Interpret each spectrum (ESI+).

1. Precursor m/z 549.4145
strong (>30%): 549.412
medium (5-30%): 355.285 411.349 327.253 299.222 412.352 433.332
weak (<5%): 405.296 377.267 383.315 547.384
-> Ion formula C31H58NaO6+; adduct and structure open. tR 672 s.

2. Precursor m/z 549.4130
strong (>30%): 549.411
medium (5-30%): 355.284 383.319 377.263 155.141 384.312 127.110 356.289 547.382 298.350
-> Ion formula C31H58NaO6+; adduct and structure open. This scan alone may not settle the call. tR 670 s.

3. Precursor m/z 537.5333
strong (>30%): 282.279 [C18H36NO+]
medium (5-30%): 299.302 281.296 283.282
weak (<5%): 300.309 537.532 [C34H69N2O2+ precursor] 310.313
-> Likely formula C34H68N2O2 ([M+H]+, ion C34H69N2O2+). This scan alone may not settle the call. tR 716 s.
Possible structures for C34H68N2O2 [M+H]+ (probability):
0.46 N-[2-(hexadecanoylamino)ethyl]hexadecanamide, CCCCCCCCCCCCCCCC(=O)NCCNC(=O)CCCCCCCCCCCCCCC
0.54 not listed

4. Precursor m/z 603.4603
strong (>30%): 603.458 [C35H64NaO6+ precursor]
medium (5-30%): 493.429 409.332 [C25H45O4+] 515.404 [C31H56NaO4+ (C4H8O2 lost)] 321.205 [C19H29O4+] 601.530
weak (<5%): 299.222 [C17H31O4+]
-> Ion formula C35H64NaO6+; adduct and structure open. Likely class: Glycerolipids. tR 711 s.

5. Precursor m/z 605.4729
strong (>30%): 605.476 [C35H66NaO6+ precursor]
medium (5-30%): 327.252 [C19H35O4+] 349.234 [C19H34NaO4+] 411.348 439.370 433.332 355.281 [C19H40NaO4+] 603.441 440.381
weak (<5%): 461.360 [C27H50NaO4+] 467.403 [C27H56NaO4+]
-> Ion formula probably C35H66NaO6+. tR 739 s.

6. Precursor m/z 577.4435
strong (>30%): 577.442 [C33H62NaO6+ precursor]
medium (5-30%): 439.376 411.350 383.314 327.255 299.219 [C15H32NaO4+] 461.362 575.414 440.383
weak (<5%): 155.145 349.236 321.202 [C17H30NaO4+] 355.282 99.080 [C6H11O+]
-> Ion formula probably C33H62NaO6+. tR 702 s.

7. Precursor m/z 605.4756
strong (>30%): 605.475 [C35H66NaO6+ precursor]
medium (5-30%): 495.445 383.314 355.279 [C19H40NaO4+] 517.419 [C31H58NaO4+ (C4H8O2 lost)] 349.235 [C19H34NaO4+] 327.254 496.448 377.268
weak (<5%): 405.296 [C23H42NaO4+] 603.432 184.175
-> Ion formula C35H66NaO6+; adduct and structure open. Likely class: Glycerolipids. tR 748 s.

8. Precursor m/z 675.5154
strong (>30%): 675.517 [C39H72NaO7+ precursor]
medium (5-30%): 419.279 293.208 [C16H30NaO3+] 673.509 587.462 673.460
weak (<5%): 589.481 [C37H65O5+ (C2H7NaO2 lost)] 420.283 447.310 383.315 [C23H43O4+] 321.238 [C18H34NaO3+]
-> Ion formula probably C39H72NaO7+. Likely class: Glycerolipids. This scan alone may not settle the call. tR 696 s.

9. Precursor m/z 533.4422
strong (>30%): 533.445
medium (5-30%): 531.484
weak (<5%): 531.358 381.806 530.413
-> Ion formula probably C34H58N2NaO+. Another ion of the same compound would help confirm this. tR 670 s.

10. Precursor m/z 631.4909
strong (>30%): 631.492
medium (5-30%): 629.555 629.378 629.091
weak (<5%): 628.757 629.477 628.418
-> Ion formula C37H68NaO6+; adduct and structure open. This scan alone may not settle the call. tR 665 s.

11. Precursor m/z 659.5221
strong (>30%): 659.521 [C39H72NaO6+ precursor]
weak (<5%): 321.238 [C18H34NaO3+] 377.268 [C23H37O4+]
-> Ion formula probably C39H72NaO6+. tR 691 s.

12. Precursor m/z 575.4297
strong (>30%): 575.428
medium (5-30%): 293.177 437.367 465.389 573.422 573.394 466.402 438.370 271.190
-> Ion formula probably C33H60NaO6+. This scan alone may not settle the call. tR 677 s.

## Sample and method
Source given for the study: food metagenome
Mass spectrometer: maXis
Study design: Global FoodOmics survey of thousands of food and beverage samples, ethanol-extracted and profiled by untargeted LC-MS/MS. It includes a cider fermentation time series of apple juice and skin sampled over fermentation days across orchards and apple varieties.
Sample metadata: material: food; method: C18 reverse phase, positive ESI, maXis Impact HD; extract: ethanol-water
Project: GFOP - Food - Plate1-26;28
